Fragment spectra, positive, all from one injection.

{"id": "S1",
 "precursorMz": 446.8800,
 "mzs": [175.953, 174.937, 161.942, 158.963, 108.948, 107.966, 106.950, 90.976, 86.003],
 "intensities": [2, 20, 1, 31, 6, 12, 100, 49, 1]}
Reads as inorganic or metal-containing ion. Eluted at 2.7 min.

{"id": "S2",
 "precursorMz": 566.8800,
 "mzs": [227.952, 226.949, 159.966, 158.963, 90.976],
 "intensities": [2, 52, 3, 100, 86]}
Reads as inorganic or metal-containing ion. Eluted at 2.6 min.

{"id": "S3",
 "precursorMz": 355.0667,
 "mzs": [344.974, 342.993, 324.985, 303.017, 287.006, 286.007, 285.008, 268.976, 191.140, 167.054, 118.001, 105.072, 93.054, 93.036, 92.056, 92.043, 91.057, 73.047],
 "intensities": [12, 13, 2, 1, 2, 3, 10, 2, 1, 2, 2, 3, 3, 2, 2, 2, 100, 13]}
Reads as siloxane background ion. Eluted at 1.1 min.

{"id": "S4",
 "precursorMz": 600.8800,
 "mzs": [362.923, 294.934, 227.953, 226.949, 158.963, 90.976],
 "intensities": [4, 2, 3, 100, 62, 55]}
Reads as inorganic or metal-containing ion. Eluted at 2.7 min.

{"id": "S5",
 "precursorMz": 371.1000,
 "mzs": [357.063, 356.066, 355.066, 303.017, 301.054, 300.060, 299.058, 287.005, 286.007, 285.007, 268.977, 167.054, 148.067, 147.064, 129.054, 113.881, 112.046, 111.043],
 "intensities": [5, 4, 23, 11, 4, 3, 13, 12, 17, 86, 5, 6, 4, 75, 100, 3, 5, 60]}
Likely magnesium adduct ion: MgC11H23O12+. Eluted at 1.2 min.

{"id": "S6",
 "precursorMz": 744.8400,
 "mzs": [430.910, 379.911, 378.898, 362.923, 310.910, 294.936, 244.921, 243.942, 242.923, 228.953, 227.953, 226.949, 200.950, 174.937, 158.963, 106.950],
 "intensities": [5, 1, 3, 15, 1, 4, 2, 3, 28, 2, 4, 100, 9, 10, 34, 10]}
Likely salt cluster ion: C8H12O22SNa11+. Eluted at 2.7 min.

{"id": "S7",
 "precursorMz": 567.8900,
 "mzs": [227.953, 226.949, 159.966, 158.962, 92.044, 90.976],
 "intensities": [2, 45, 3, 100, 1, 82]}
Reads as inorganic or metal-containing ion. Eluted at 2.7 min.

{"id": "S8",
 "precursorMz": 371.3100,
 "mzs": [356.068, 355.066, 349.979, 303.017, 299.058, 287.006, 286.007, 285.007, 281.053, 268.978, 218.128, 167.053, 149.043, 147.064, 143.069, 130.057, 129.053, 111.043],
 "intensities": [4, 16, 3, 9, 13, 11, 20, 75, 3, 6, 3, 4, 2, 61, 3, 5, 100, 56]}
Reads as siloxane background ion. Eluted at 1.2 min.

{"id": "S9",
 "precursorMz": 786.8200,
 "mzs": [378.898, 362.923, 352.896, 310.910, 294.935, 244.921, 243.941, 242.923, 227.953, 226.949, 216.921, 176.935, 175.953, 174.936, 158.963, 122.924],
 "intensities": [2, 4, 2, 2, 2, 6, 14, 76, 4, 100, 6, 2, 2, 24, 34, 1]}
Likely salt cluster ion: C11H7O18F6Na9K+. Eluted at 2.7 min.

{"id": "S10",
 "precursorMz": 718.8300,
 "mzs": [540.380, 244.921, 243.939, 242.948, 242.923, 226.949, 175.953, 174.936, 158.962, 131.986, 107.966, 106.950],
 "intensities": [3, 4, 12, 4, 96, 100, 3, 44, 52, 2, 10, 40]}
Likely salt cluster ion: C10H10O20Na10K+. Eluted at 2.7 min.

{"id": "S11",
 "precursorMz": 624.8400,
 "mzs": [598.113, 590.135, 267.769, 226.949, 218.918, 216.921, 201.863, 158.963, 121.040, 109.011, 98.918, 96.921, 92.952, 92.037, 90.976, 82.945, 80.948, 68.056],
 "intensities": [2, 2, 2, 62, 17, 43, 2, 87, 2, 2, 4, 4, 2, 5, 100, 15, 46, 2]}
Reads as inorganic or metal-containing ion. Eluted at 2.7 min.

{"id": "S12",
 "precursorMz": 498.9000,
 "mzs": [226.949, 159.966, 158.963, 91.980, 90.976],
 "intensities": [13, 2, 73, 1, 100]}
Likely salt cluster ion: C7H3O10F6Na6+. Eluted at 2.6 min.

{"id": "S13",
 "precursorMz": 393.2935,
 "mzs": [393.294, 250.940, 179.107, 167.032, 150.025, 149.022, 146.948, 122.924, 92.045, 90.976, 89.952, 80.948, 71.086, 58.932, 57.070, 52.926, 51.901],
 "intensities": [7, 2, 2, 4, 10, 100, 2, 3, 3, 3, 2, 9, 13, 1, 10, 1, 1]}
Ion formula probably C22H42NaO4+. This scan alone may not settle the call. Eluted at 2.7 min.

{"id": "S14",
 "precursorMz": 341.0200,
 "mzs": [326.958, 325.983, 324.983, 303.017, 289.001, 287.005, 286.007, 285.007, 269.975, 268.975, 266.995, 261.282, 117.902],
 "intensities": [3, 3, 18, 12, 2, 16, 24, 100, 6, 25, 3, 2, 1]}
Reads as siloxane background ion. Eluted at 1.4 min.

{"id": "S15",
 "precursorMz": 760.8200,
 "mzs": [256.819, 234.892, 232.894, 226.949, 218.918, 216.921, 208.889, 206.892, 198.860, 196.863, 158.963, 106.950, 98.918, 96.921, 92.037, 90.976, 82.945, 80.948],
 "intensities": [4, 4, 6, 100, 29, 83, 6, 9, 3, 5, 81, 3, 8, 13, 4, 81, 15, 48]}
Likely salt cluster ion: C10H10O20ClNa12+. Eluted at 2.7 min.

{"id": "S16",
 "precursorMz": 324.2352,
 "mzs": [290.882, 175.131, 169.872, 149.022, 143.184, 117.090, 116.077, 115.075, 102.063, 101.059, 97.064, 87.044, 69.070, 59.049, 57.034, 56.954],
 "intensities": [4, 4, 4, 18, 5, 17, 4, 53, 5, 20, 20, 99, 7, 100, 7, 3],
 "ann": ["", "", "", "", "", "C6H13O2+", "", "C6H11O2+", "", "C5H9O2+", "C6H9O+", "C4H7O2+", "C5H9+", "C3H7O+", "C3H5O+", ""]}
Likely formula C15H30O6 ([M+NH4]+, ion C15H34NO6+). Eluted at 2.1 min.

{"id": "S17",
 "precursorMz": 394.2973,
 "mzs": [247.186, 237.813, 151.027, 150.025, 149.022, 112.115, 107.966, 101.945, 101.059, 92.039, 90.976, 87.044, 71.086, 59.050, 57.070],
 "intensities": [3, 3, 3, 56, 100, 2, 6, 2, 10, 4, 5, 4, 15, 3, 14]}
By mass alone: 101.059 C5H9O2+, 71.086 C5H11+, 57.070 C4H9+. Formula: undetermined. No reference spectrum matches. Eluted at 2.6 min.

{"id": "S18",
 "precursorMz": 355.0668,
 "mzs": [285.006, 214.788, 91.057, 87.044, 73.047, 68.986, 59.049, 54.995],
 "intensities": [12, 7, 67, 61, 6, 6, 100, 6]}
By mass alone: 87.044 C4H7O2+, 59.049 C3H7O+. Formula: undetermined. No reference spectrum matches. Eluted at 2.1 min.

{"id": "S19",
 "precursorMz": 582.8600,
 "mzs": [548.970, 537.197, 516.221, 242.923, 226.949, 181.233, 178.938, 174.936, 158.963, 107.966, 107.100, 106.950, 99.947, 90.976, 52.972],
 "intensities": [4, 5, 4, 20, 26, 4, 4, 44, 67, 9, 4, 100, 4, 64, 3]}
Reads as inorganic or metal-containing ion. Eluted at 2.7 min.

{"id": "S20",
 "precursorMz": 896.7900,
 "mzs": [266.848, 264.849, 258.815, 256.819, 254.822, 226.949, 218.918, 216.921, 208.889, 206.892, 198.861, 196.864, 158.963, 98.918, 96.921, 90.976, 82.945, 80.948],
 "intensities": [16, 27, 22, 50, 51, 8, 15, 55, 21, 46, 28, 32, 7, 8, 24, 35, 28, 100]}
Likely salt cluster ion: C12H12O24ClNa14+. This scan alone may not settle the call. Eluted at 2.8 min.

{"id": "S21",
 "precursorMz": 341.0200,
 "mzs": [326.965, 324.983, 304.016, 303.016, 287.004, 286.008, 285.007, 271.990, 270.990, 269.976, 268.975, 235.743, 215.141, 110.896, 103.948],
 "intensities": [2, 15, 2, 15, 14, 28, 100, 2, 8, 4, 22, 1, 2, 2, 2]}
Reads as siloxane background ion. Eluted at 1.0 min.

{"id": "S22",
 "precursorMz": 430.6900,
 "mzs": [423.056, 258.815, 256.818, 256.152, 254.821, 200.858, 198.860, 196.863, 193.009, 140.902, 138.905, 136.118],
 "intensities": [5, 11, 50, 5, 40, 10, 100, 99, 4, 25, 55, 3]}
Reads as inorganic or metal-containing ion. Eluted at 2.8 min.

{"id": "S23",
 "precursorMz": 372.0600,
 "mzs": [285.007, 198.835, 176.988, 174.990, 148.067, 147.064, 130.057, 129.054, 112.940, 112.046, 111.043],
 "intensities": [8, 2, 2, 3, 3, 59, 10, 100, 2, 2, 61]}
By mass alone: 111.043 C6H7O2+. Formula candidates: C11H19ClN3O7S+ (77% of fragment height). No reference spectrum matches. Eluted at 2.2 min.

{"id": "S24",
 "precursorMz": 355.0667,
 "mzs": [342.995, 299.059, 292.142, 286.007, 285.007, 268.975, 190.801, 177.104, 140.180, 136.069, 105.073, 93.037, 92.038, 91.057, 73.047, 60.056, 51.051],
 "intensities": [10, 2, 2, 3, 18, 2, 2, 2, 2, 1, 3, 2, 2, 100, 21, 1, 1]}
Reads as siloxane background ion. Eluted at 1.5 min.

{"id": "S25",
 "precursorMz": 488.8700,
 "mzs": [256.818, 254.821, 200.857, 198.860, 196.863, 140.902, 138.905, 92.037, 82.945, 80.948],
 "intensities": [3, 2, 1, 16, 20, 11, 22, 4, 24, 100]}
Reads as inorganic or metal-containing ion. Eluted at 2.8 min.

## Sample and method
Organism or sample type: Theonella swinhoei
Instrument: Q Exactive
Sample: strain: yellow chemotype
Study: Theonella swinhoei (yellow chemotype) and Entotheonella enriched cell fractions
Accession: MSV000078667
